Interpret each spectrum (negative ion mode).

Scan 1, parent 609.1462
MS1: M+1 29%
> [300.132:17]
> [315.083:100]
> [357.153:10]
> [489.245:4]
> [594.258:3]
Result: Ion formula probably C27H29O16-. Elutes at 2611 s. Energy setting: 35.

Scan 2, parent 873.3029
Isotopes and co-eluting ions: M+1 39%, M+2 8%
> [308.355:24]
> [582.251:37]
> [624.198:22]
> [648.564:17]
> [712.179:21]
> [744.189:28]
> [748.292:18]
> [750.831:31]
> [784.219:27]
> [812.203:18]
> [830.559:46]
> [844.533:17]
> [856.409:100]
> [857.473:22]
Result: Ion formula probably C39H53O22-. A better scan would help confirm this. Much of the strong signal is not assigned to this ion. Elutes at 2597 s. Energy setting: 35.

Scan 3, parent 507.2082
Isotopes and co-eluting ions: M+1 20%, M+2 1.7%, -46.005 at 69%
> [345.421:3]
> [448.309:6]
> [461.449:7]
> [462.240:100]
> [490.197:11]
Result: Ion formula probably C22H35O13-. A better scan would help confirm this. Much of the strong signal is not assigned to this ion. Elutes at 2601 s. Energy setting: 35.

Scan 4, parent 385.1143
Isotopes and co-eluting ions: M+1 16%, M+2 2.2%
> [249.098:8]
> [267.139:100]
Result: Ion formula probably C17H21O10-. Another ion of the same compound would help confirm this. Much of the strong signal is not assigned to this ion. Elutes at 2611 s. Energy setting: 35.

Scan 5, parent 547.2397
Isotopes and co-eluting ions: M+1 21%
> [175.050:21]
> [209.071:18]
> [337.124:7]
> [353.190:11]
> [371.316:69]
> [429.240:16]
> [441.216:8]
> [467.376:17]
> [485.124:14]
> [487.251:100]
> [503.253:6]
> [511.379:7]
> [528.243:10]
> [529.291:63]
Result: The ion is C25H39O13-. A better scan would help confirm this. Much of the strong signal is not assigned to this ion. Elutes at 2596 s. Energy setting: 35.

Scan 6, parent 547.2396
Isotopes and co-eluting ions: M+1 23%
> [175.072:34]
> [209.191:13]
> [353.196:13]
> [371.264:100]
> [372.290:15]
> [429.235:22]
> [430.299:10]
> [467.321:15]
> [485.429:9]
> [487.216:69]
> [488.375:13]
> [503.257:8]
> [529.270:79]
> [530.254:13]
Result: Ion formula probably C25H39O13-. Much of the strong signal is not assigned to this ion. Elutes at 2599 s. Energy setting: 35.

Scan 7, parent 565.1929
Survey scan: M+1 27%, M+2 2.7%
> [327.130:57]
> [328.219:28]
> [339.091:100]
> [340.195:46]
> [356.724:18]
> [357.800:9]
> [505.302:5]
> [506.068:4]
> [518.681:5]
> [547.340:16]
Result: Ranked ion formulas (unconfirmed): C19H39N2O13P2-, score 0.12. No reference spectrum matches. Elutes at 2616 s. Energy setting: 35.

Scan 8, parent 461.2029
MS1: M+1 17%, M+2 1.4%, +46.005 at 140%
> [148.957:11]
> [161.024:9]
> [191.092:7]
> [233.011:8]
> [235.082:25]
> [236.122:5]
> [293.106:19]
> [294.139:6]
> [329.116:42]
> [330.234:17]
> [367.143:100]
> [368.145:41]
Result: The ion is C21H33O11-. A better scan would help confirm this. Elutes at 2605 s. Energy setting: 35.

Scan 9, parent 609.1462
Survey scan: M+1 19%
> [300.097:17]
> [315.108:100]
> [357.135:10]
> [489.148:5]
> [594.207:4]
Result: Ion formula probably C27H29O16-. Elutes at 2609 s. Energy setting: 35.
Possible structures for C27H30O16 [M-H]- (probability): 0.13 RUTIN, CC1OC(OCC2OC(Oc3c(-c4ccc(O)c(O)c4)oc4cc(O)cc(O)c4c3=O)C(O)C(O)C2O)C(O)C(O)C1O | 0.03 Cyanidin-3,5-di-O-glucoside, [O-]c1cc(-c2[o+]c3cc(O)cc(OC4OC(CO)C(O)C(O)C4O)c3cc2OC2OC(CO)C(O)C(O)C2O)ccc1O | 0.84 not listed
Peak assignments: 315.108 C14H19O8- | 357.135 C20H21O6-

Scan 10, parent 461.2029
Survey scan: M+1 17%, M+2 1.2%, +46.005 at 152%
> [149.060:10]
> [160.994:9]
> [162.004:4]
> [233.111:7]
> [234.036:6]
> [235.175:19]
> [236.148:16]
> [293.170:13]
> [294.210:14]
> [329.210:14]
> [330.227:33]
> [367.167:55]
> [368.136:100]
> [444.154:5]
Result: The ion is C21H33O11-. A better scan would help confirm this. Much of the strong signal is not assigned to this ion. Elutes at 2607 s. Energy setting: 35.

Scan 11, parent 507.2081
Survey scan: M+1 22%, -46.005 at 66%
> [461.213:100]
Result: Ion formula probably C22H35O13-. A better scan would help confirm this. Much of the strong signal is not assigned to this ion. Elutes at 2606 s. Energy setting: 35.

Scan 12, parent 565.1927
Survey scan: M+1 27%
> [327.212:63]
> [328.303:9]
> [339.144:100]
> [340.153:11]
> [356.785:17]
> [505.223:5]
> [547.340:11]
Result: Ranked ion formulas (unconfirmed): C19H39N2O13P2-, score 0.09. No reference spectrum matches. Elutes at 2618 s. Energy setting: 35.

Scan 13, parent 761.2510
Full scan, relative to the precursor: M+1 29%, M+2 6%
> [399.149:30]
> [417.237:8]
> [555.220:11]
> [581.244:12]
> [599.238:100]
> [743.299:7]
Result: Ion formula probably C33H45O20-. A better scan would help confirm this. Elutes at 2618 s. Energy setting: 35.

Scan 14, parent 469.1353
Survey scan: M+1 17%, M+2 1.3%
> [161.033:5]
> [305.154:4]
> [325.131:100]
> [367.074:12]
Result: The ion is C21H25O12-. A better scan would help confirm this. Elutes at 2622 s. Energy setting: 35.

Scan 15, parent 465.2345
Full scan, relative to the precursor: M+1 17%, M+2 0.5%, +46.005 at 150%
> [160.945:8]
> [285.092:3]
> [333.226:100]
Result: Ion formula probably C21H37O11-. Another ion of the same compound would help confirm this. Elutes at 2593 s. Energy setting: 35.

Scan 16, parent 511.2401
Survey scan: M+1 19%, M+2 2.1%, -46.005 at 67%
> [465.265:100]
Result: Ion formula probably C22H39O13-. A better scan would help confirm this. Much of the strong signal is not assigned to this ion. Elutes at 2592 s. Energy setting: 35.

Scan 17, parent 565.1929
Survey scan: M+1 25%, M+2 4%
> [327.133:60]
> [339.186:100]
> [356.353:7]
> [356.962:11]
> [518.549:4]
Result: Ion formula probably C27H33O13-. A better scan would help confirm this. Much of the strong signal is not assigned to this ion. Elutes at 2608 s. Energy setting: 35.

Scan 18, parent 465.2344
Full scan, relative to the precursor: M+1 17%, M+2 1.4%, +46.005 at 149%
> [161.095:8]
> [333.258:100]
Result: Ion formula probably C21H37O11-. Another ion of the same compound would help confirm this. Much of the strong signal is not assigned to this ion. Elutes at 2595 s. Energy setting: 35.

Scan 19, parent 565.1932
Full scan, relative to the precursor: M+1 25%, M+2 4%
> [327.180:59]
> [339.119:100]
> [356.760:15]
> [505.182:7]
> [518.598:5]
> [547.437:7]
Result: Ion formula probably C27H33O13-. A better scan would help confirm this. Much of the strong signal is not assigned to this ion. Elutes at 2607 s. Energy setting: 35.

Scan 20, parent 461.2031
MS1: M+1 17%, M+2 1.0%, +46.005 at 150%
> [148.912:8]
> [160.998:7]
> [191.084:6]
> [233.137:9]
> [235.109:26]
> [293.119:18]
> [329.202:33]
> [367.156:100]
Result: The ion is C21H33O11-. A better scan would help confirm this. Much of the strong signal is not assigned to this ion. Elutes at 2612 s. Energy setting: 35.

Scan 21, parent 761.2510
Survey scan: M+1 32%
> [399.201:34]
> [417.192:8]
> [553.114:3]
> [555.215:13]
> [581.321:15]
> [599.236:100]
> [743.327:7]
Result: Ion formula probably C33H45O20-. Elutes at 2620 s. Energy setting: 35.
Peak assignments: 399.201 C20H31O8- | 417.192 C23H29O7- | 599.236 C28H39O14-

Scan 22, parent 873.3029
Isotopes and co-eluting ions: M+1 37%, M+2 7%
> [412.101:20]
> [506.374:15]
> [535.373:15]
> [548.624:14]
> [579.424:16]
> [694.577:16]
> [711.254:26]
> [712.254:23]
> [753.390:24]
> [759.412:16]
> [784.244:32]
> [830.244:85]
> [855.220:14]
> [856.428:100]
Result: Ion formula probably C39H53O22-. Much of the strong signal is not assigned to this ion. Elutes at 2603 s. Energy setting: 35.

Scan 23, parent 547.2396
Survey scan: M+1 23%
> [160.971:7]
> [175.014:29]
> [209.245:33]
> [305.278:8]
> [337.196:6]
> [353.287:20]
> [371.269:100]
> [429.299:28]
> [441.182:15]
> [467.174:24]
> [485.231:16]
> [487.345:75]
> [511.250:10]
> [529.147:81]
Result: The ion is C25H39O13-. A better scan would help confirm this. Much of the strong signal is not assigned to this ion. Elutes at 2598 s. Energy setting: 35.

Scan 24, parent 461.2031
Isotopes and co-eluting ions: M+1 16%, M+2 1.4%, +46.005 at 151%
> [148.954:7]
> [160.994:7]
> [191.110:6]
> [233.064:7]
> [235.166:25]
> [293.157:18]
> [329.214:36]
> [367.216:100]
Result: The ion is C21H33O11-. A better scan would help confirm this. Elutes at 2614 s. Energy setting: 35.

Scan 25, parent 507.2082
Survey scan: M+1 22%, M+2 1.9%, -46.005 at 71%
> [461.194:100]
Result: Ion formula probably C22H35O13-. A better scan would help confirm this. Much of the strong signal is not assigned to this ion. Elutes at 2604 s. Energy setting: 35.

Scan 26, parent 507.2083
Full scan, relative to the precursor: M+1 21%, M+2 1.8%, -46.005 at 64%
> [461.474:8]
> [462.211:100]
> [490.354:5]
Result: Ion formula probably C22H35O13-. A better scan would help confirm this. Elutes at 2598 s. Energy setting: 35.
Peak assignments: 462.211 C21H34O11-•

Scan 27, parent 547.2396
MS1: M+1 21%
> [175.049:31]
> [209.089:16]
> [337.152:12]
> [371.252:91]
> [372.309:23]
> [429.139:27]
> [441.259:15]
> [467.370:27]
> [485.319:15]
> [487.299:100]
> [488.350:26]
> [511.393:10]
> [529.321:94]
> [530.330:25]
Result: The ion is C25H39O13-. A better scan would help confirm this. Much of the strong signal is not assigned to this ion. Elutes at 2602 s. Energy setting: 35.

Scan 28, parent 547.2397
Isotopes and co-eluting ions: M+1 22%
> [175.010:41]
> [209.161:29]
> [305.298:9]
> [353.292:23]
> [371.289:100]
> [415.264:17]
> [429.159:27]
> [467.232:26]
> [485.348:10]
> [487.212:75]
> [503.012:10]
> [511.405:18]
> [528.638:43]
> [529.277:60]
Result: The ion is C25H39O13-. A better scan would help confirm this. Much of the strong signal is not assigned to this ion. Elutes at 2594 s. Energy setting: 35.

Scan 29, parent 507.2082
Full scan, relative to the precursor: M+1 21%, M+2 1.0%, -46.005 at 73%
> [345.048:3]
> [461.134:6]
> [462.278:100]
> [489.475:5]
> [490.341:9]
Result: Ion formula probably C22H35O13-. A better scan would help confirm this. Much of the strong signal is not assigned to this ion. Elutes at 2603 s. Energy setting: 35.

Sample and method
Listed for the study as a whole: Petroselinum crispum, blank sample
MS platform: LTQ-FT (Thermo Fisher Scientific)
Sample metadata: organism: Petroselinum crispum; treatment: greenhouse grown, 34S labeled; cultivar: Paramount; tissue: shoot
Dataset: LC-MS analysis of parsley
